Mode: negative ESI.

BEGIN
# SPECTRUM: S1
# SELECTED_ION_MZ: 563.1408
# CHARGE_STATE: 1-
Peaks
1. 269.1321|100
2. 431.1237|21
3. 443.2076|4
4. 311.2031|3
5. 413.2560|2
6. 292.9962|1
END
Best ion formula, uncertain: C26H27O14-. A better scan would help confirm this. Observed at 73.2 min. Energy setting: 35.

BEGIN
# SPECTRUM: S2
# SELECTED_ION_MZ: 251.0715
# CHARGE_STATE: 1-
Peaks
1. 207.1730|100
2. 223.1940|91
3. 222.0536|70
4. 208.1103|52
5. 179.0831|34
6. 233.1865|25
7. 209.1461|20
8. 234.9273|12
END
Best ion formula, uncertain: C16H11O3-. A better scan would help confirm this. Observed at 73.2 min. Energy setting: 35.

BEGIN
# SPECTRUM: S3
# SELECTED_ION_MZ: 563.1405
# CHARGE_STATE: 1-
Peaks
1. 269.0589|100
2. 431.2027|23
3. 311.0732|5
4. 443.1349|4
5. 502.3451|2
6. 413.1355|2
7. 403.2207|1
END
Best ion formula, uncertain: C26H27O14-. A better scan would help confirm this. Observed at 73.1 min. Energy setting: 35.

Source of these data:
Listed for the study as a whole: Petroselinum crispum, blank sample
Mass spectrometer: LTQ-FT (Thermo Fisher Scientific)
Sample metadata: organism: Petroselinum crispum; treatment: greenhouse grown, 15N labeled; cultivar: Paramount; tissue: shoot
Dataset: LC-MS analysis of parsley
